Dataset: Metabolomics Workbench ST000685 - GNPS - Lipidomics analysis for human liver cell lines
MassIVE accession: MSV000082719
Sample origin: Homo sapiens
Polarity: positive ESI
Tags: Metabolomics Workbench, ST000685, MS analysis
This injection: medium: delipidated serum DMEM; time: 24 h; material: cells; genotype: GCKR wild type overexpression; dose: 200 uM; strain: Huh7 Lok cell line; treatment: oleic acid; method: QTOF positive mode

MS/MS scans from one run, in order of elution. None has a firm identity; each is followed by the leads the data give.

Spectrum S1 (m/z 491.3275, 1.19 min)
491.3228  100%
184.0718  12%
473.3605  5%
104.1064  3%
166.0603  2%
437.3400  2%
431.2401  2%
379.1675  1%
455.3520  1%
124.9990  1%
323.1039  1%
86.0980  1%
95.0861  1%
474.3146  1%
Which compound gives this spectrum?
Likely the lipid SM 19:2;O2 (C24H47N2O6P, [M+H]+).

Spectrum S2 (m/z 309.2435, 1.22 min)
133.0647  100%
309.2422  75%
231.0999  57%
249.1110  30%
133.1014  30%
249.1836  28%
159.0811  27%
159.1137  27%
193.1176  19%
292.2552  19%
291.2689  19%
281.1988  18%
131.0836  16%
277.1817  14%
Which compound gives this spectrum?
Tentative composition C19H33O3+. The call may need more than this one scan.

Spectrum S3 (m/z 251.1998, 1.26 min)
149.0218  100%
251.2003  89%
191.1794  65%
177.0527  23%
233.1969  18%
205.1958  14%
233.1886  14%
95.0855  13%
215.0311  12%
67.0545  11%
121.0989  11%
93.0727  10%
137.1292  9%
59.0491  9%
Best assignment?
Losses from the precursor: H2O to 233.1886, C2H4O2 to 191.1794. The ion is C16H27O2+.

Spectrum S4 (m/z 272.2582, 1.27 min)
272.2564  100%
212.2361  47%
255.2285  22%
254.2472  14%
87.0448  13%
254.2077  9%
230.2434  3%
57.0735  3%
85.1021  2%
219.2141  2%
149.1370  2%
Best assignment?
Losses from the precursor: H2O to 254.2472, C2H4O2 to 212.2361. Tentative composition C16H34NO2+. This scan alone may not settle the call.

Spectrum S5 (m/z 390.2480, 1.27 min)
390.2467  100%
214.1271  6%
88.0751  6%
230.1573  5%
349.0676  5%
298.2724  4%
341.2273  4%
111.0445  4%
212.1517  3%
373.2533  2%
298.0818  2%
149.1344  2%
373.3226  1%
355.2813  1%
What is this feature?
Low-mass fragments fit 111.0445 C6H7O2+, 88.0751 C4H10NO+.

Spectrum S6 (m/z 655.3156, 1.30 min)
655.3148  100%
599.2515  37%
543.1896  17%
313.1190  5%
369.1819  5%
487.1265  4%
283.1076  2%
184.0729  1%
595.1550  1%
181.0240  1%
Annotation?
Losses from the precursor: C4H8 to 599.2515. Tentative formulas, best first: C40H44N2NaO5+, score 0.33.

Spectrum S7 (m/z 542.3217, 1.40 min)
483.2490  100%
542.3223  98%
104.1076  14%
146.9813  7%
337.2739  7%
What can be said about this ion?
Losses from the precursor: C3H9N to 483.2490. Assigned ions: 483.2490 C23H41NaO7P+, 146.9813 C2H5NaO4P+, 104.1076 C5H14NO+. Likely formula C26H50NO7P ([M+Na]+, ion C26H50NNaO7P+). Likely class: Glycerophospholipids.

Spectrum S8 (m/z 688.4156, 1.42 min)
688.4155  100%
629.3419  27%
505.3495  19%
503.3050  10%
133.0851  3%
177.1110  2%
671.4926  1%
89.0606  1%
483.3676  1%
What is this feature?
Losses from the precursor: C3H9N to 629.3419. Main product ions: 629.3419 C30H55NaO10P+, 177.1110 C8H17O4+, 133.0851 C6H13O3+. A weak lead: PC 25:1;O2, C33H64NO10P, [M+Na]+.

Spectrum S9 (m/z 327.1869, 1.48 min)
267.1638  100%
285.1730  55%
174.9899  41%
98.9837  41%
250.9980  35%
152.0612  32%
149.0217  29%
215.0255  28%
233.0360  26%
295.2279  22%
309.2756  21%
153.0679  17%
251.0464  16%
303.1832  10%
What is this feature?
Unassigned.

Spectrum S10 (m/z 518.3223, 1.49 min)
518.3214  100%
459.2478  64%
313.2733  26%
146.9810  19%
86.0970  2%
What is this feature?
Losses from the precursor: C3H9N to 459.2478. Fragment formulas: 459.2478 C21H41NaO7P+, 313.2733 C19H37O3+. A weak lead: LPC 16:0, C24H50NO7P, [M+Na]+.

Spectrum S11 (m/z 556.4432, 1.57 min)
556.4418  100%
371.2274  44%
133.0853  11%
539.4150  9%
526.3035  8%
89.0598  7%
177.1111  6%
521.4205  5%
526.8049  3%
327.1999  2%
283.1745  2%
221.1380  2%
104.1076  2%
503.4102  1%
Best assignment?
Losses from the precursor: NH3 to 539.4150. Tentatively Octaethylene glycol monododecyl ether, CCCCCCCCCCCCOCCOCCOCCOCCOCCOCCOCCOCCO or a related isomer (C28H58O9, [M+NH4]+). Likely class: Organooxygen compounds.
Chance of each structure for C28H58O9 [M+NH4]+: Octaethylene glycol monododecyl ether, CCCCCCCCCCCCOCCOCCOCCOCCOCCOCCOCCOCCO 58%; CCCCCCCCCCC(C)OCCOCCOCCOCCOCCOCCOCCOCCO (in silico) 3%; other 39%

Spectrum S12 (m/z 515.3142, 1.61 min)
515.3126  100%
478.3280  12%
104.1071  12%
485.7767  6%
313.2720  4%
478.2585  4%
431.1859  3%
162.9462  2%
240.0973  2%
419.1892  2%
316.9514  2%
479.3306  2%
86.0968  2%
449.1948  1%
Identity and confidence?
Low-mass fragments fit 104.1071 C5H14NO+, 86.0968 C5H12N+. Commonly read as 104.1071 (choline), though other structures fit.

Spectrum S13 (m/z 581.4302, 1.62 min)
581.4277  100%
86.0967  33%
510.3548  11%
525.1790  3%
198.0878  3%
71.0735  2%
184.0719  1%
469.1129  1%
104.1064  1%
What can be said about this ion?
Likely formula C29H62N2O7P ([M]+, ion C29H62N2O7P+). Likely class: Glycerophospholipids.
Chance of each structure for C29H62N2O7P [M]+: CCCCCCCCCCCCCCCCCCNC(=O)OCC(COP(=O)(OC)OCC[N+](C)(C)C)OC (in silico) 15%; other 85%

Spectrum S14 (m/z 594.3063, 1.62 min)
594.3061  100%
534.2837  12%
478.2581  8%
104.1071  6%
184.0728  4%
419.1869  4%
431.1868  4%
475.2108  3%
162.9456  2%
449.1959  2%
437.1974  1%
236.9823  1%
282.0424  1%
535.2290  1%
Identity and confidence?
Losses from the precursor: C2H4O2 to 534.2837. Low-mass fragments fit 104.1071 C5H14NO+. Commonly read as 104.1071 (choline), though other structures fit. Tentative formulas, best first: C29H49NNaO8S+, score 0.29.

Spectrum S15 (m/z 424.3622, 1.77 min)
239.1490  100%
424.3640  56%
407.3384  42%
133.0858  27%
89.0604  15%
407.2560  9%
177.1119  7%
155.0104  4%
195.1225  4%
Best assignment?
Likely Laureth-5, CCCCCCCCCCCCOCCOCCOCCOCCOCCO or a close isomer (C22H46O6, [M+NH4]+). Likely class: Organooxygen compounds.
Chance of each structure for C22H46O6 [M+NH4]+: Laureth-5, CCCCCCCCCCCCOCCOCCOCCOCCOCCO 78%; CCCCCCCCCCC(C)OCCOCCOCCOCCOCCO 4%; other 18%

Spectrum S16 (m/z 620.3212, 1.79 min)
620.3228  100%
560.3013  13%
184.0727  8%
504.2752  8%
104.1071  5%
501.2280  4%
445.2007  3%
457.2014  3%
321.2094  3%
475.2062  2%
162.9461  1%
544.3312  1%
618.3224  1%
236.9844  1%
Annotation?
Losses from the precursor: C2H4O2 to 560.3013. Low-mass fragments fit 104.1071 C5H14NO+. Commonly read as 104.1071 (choline), though other structures fit.

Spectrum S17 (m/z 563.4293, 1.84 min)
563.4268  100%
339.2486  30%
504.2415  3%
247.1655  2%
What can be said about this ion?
Tentative composition C32H60NaO6+.

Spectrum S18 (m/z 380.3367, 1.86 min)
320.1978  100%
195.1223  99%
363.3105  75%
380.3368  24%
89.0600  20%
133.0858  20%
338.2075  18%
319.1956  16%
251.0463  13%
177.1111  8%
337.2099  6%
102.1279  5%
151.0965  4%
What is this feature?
Losses from the precursor: NH3 to 363.3105. Fragment formulas: 363.3105 C20H43O5+, 195.1223 C8H19O5+. The ion is C20H46NO5+. Likely class: Organooxygen compounds.

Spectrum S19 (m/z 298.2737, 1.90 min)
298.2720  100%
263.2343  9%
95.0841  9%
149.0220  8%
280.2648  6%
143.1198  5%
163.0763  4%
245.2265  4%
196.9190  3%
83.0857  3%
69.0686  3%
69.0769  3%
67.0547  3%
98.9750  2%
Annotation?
The ion is C18H36NO2+.

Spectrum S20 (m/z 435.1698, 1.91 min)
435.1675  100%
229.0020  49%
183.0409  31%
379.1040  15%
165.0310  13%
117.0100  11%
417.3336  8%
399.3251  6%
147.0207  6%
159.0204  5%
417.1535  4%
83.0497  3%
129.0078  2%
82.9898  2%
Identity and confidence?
Peaks explained: 379.1040 C15H25O7P2+, 229.0020 C5H11O6P2+. Likely formula C19H32O7P2 ([M+H]+, ion C19H33O7P2+).
Chance of each structure for C19H32O7P2 [M+H]+: CC(C)(C)c1ccc(OP2OCC(CO)(COP(O)O)CO2)c(C(C)(C)C)c1 (in silico) 18%; other 82%

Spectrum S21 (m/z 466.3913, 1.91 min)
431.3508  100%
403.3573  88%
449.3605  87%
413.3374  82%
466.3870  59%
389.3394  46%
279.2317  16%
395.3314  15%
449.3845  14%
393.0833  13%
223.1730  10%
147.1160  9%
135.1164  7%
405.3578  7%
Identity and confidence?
A weak lead: FA 28:4;O2, C28H48O4, [M+NH4]+.

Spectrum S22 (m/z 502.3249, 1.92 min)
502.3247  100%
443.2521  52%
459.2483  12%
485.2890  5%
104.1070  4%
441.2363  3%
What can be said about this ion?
Losses from the precursor: C3H9N to 443.2521. Likely the lipid LPC O-16:1 (C24H50NO6P, [M+Na]+).

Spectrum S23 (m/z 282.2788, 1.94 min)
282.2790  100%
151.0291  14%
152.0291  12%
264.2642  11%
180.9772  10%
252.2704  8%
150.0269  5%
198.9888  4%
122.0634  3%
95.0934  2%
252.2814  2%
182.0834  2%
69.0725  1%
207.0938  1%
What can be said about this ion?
Tentative composition C18H36NO+.

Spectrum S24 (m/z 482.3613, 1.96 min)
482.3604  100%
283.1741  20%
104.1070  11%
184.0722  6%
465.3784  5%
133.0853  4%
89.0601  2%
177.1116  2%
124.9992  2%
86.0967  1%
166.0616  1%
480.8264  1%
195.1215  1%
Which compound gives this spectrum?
Tentative composition C24H53NO6P+.

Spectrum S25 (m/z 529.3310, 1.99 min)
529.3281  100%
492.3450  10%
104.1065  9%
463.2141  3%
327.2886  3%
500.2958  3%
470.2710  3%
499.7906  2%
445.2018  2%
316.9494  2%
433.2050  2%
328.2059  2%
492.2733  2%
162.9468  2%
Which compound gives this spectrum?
Low-mass fragments fit 104.1065 C5H14NO+. Commonly read as 104.1065 (choline), though other structures fit.

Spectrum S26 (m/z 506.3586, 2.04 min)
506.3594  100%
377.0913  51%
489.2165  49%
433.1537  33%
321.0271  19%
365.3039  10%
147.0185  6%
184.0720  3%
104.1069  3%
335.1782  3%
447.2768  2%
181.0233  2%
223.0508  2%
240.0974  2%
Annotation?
Tentative composition C26H53NO6P+. Much of the strong signal is not assigned to this ion.

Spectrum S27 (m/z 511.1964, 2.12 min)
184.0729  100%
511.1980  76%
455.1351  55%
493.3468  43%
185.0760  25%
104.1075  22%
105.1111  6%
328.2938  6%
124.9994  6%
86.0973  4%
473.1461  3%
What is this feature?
Losses from the precursor: C4H8 to 455.1351. Low-mass fragments fit 104.1075 C5H14NO+. Commonly read as 104.1075 (choline), though other structures fit.

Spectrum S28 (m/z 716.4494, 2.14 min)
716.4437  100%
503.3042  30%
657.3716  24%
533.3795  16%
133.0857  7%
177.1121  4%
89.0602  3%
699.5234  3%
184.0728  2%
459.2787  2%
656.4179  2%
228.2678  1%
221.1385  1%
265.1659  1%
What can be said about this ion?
Losses from the precursor: C3H9N to 657.3716. Low-mass fragments fit 89.0602 C4H9O2+.

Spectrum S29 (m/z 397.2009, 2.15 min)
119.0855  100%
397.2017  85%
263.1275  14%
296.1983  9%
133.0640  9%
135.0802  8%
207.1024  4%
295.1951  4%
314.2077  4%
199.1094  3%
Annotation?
Peaks explained: 263.1275 C15H19O4+, 207.1024 C12H15O3+, 135.0802 C9H11O+, 133.0640 C9H9O+, 119.0855 C9H11+. The ion is C24H29O5+.
Chance of each structure for C24H30O6 [M+H-H2O]+: Dimethyldibenzylidene sorbitol, Cc1ccc(C2OC3COC(c4ccc(C)c(C)c4)OC3C(C(O)CO)O2)cc1C 21%; Cc1ccc(C)c(C2OC3COC(c4cc(C)ccc4C)OC3C(C(O)CO)O2)c1 4%; other 75%
